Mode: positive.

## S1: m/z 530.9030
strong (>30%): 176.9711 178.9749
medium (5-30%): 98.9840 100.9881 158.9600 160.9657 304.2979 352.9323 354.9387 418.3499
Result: Likely inorganic or metal-containing ion. Estimated probability 0.80. It comes off at 673 s. Collision energy 40.

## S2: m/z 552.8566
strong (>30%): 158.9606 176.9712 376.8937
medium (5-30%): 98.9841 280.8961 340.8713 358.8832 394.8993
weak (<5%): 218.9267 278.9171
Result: Likely inorganic or metal-containing ion. Estimated probability 0.80. It comes off at 672 s. Collision energy 40.

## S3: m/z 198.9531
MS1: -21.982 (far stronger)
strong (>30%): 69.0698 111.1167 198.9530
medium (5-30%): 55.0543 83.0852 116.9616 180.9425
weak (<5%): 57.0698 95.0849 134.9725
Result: Losses from the precursor: H2O to 180.9425. Ion formula CH6NaO6P2+; adduct and structure open. Some main peaks are unassigned, so the spectrum may be mixed. It comes off at 674 s. Collision energy 40.

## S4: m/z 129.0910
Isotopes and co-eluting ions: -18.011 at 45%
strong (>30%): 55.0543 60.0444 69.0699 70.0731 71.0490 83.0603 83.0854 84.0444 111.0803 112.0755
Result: Losses from the precursor: H2O to 111.0803, CH2O2 to 83.0854, C2H4O2 to 69.0699. Ion C7H13O2+, likely [M+H]+ of C7H12O2; structure open. Estimated probability 0.99. It comes off at 674 s. Collision energy 40.

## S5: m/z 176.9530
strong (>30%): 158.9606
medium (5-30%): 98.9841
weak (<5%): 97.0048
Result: Likely inorganic or metal-containing ion. Estimated probability 0.80. The spectrum may be mixed. It comes off at 671 s. Collision energy 40.

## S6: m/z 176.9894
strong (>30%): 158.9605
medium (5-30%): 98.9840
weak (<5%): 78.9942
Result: Likely inorganic or metal-containing ion. Estimated probability 0.80. The spectrum may be mixed. It comes off at 669 s. Collision energy 40.

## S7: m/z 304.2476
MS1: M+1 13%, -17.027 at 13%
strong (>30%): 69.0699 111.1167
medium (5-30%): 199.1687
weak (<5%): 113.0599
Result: [M+NH4]+ of C16H30O4; probably 2,2,4-Trimethyl-1,3-pentadienol diisobutyrate, CC(C)C(=O)OCC(C)(C)C(OC(=O)C(C)C)C(C)C or a near isomer. Estimated probability 0.82. It comes off at 674 s. Collision energy 40.
Structure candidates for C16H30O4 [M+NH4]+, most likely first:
- 2,2,4-Trimethyl-1,3-pentadienol diisobutyrate, CC(C)C(=O)OCC(C)(C)C(OC(=O)C(C)C)C(C)C 0.45
- other 0.55

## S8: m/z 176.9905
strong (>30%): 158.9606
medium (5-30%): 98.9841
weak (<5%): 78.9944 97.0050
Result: Likely inorganic or metal-containing ion. Estimated probability 0.80. The spectrum may be mixed. It comes off at 671 s. Collision energy 40.

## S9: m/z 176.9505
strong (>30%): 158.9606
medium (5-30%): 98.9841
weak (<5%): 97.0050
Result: Likely inorganic or metal-containing ion. Estimated probability 0.80. The spectrum may be mixed. It comes off at 671 s. Collision energy 40.

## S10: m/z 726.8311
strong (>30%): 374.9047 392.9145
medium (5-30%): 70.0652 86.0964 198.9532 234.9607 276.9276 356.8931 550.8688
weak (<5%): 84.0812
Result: Low-mass fragments fit 86.0964 C5H12N+, 70.0652 C4H8N+. No confident formula. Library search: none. It comes off at 676 s. Collision energy 40.

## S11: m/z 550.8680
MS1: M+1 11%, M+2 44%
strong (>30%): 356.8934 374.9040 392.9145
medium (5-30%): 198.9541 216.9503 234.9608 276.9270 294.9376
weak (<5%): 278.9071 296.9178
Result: Likely inorganic or metal-containing ion. Estimated probability 0.80. It comes off at 671 s. Collision energy 40.

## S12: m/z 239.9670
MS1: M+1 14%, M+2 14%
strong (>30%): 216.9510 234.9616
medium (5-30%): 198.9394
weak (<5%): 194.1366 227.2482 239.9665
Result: Likely inorganic or metal-containing ion. Estimated probability 0.80. It comes off at 672 s. Collision energy 40.

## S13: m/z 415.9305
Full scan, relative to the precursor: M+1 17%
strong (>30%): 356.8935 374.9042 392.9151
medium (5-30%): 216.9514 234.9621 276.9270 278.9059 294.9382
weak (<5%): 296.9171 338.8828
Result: Likely inorganic or metal-containing ion. Estimated probability 0.80. It comes off at 672 s. Collision energy 40.

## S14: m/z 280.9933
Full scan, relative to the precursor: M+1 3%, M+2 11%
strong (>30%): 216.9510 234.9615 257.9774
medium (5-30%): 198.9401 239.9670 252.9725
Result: Likely inorganic or metal-containing ion. Estimated probability 0.80. It comes off at 673 s. Collision energy 40.

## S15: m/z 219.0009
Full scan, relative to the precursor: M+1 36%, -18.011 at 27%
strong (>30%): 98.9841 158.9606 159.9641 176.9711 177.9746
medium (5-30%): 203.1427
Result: Likely inorganic or metal-containing ion. Estimated probability 0.80. It comes off at 672 s. Collision energy 40.

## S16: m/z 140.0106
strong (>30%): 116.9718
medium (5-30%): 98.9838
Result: Ion formula probably C2H7NO4P+. A better scan would help confirm this. It comes off at 675 s. Collision energy 40.

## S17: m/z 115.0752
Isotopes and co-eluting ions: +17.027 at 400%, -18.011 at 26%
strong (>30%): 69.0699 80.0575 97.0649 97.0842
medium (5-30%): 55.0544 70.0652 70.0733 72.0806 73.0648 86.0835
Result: Losses from the precursor: H2O to 97.0649, C2H2O to 73.0648, CH2O2 to 69.0699, C2H4O2 to 55.0544. Low-mass fragments fit 97.0649 C6H9O+, 73.0648 C4H9O+, 70.0652 C4H8N+, 69.0699 C5H9+, 55.0544 C4H7+. No confident formula. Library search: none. It comes off at 676 s. Collision energy 40.

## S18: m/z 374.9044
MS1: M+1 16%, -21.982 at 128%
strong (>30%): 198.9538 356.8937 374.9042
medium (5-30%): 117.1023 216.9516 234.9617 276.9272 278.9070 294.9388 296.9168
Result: Likely inorganic or metal-containing ion. Estimated probability 0.80. It comes off at 672 s. Collision energy 40.

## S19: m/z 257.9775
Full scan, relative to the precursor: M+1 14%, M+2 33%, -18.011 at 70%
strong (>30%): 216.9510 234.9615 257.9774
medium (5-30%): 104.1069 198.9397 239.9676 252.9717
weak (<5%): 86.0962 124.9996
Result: Likely inorganic or metal-containing ion. Estimated probability 0.80. It comes off at 671 s. Collision energy 40.

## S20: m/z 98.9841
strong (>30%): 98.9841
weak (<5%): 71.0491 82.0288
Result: Ion formula H4O4P+; adduct and structure open. Possibly formed in the source. It comes off at 673 s. Collision energy 40.

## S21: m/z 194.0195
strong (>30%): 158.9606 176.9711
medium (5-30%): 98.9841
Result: Likely inorganic or metal-containing ion. Estimated probability 0.80. The spectrum may be mixed. It comes off at 673 s. Collision energy 40.

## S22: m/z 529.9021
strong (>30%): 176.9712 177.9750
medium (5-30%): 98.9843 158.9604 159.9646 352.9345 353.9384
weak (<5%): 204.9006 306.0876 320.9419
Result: Likely inorganic or metal-containing ion. Estimated probability 0.80. It comes off at 673 s. Collision energy 40.

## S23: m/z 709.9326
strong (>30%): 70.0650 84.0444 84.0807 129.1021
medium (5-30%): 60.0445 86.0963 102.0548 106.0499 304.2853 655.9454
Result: Low-mass fragments fit 129.1021 C6H13N2O+, 106.0499 C3H8NO3+, 102.0548 C4H8NO2+, 86.0963 C5H12N+, 84.0807 C5H10N+, 84.0444 C4H6NO+, 70.0650 C4H8N+, 60.0445 C2H6NO+. No confident formula. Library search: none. The spectrum may be mixed. It comes off at 675 s. Collision energy 40.

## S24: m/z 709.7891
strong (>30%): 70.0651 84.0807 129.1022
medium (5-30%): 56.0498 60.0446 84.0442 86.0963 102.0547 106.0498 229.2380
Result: Low-mass fragments fit 129.1022 C6H13N2O+, 106.0498 C3H8NO3+, 86.0963 C5H12N+, 84.0807 C5H10N+, 84.0442 C4H6NO+, 70.0651 C4H8N+, 60.0446 C2H6NO+, 56.0498 C3H6N+. No confident formula. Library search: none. The spectrum may be mixed. It comes off at 675 s. Collision energy 40.

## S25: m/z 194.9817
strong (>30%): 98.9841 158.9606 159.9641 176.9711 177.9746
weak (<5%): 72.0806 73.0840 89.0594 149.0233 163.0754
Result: Losses from the precursor: H2O to 176.9711, 2 H2O to 158.9606. Ion formula CH9O7P2+; adduct and structure open. Another ion of the same compound would help confirm this. Estimated probability 0.96. The spectrum may be mixed. It comes off at 671 s. Collision energy 40.

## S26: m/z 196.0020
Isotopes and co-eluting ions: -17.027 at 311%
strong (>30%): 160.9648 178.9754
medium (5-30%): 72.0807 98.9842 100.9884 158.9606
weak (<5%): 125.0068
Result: Likely inorganic or metal-containing ion. Estimated probability 0.80. It comes off at 670 s. Collision energy 40.

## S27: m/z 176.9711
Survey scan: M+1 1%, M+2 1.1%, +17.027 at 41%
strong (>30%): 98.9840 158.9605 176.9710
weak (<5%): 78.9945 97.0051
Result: Losses from the precursor: H2O to 158.9605. [M+H]+ of CH6O6P2; best candidate, uncertain: Medronic acid, O=P(O)(O)CP(=O)(O)O. Estimated probability 0.51. It comes off at 672 s. Collision energy 40.
Structure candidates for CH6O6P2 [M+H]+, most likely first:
- Medronic acid, O=P(O)(O)CP(=O)(O)O 0.51
- other 0.49

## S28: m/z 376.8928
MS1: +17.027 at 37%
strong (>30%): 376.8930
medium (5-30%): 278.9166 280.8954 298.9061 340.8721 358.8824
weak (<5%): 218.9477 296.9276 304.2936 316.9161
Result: Likely inorganic or metal-containing ion. Estimated probability 0.80. It comes off at 673 s. Collision energy 40.

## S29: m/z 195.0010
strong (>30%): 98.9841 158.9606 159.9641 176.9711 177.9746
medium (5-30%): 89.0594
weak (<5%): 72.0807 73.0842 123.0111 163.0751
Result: Losses from the precursor: NH3 to 177.9746, H2O + NH3 to 159.9641. Ion formula CH10NO6P2+; adduct and structure open. The selected precursor is its M+1 isotope peak. The spectrum may be mixed. It comes off at 670 s. Collision energy 40.

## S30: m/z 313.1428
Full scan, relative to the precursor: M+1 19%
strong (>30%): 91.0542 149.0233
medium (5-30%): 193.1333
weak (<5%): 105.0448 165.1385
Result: [M+H]+ of C19H20O4; probably Benzyl butyl phthalate, CCCCOC(=O)c1ccccc1C(=O)OCc1ccccc1 or a near isomer. Estimated probability 0.86. It comes off at 670 s. Collision energy 40.
Structure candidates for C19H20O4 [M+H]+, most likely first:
- Benzyl butyl phthalate, CCCCOC(=O)c1ccccc1C(=O)OCc1ccccc1 0.86
- other 0.14

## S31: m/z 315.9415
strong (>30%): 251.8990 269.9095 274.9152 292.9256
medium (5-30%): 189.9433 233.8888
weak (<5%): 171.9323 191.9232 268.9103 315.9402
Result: Likely inorganic or metal-containing ion. Estimated probability 0.80. It comes off at 671 s. Collision energy 40.

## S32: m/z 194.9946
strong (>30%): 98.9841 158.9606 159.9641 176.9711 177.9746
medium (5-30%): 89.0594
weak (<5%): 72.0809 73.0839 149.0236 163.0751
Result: Likely inorganic or metal-containing ion. Estimated probability 0.80. The spectrum may be mixed. It comes off at 673 s. Collision energy 40.

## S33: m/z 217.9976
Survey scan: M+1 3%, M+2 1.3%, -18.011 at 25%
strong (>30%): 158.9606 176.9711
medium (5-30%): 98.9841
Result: Ion formula probably C3H10NO6P2+. Estimated probability 0.68. It comes off at 671 s. Collision energy 40.

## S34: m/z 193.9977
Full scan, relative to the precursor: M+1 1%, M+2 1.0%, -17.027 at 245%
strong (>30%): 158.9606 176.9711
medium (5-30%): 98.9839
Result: Losses from the precursor: NH3 to 176.9711, H2O + NH3 to 158.9606. [M+NH4]+ of CH6O6P2, probably Medronic acid, O=P(O)(O)CP(=O)(O)O. Estimated probability 0.80. It comes off at 670 s. Collision energy 40.
Structure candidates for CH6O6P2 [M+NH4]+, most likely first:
- Medronic acid, O=P(O)(O)CP(=O)(O)O 0.80
- other 0.20

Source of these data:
MS platform: Thermo Q Exactive HF-X Orbitrap
Study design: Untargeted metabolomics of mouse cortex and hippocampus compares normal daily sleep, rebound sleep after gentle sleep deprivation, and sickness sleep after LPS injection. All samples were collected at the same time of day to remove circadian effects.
Run details: method: data-dependent MS/MS, positive mode; run type: pooled QC; material: Brain; chromatography: HILIC; SeQuant ZIC- pHILIC (150 x 2.1mm,5um)
Title: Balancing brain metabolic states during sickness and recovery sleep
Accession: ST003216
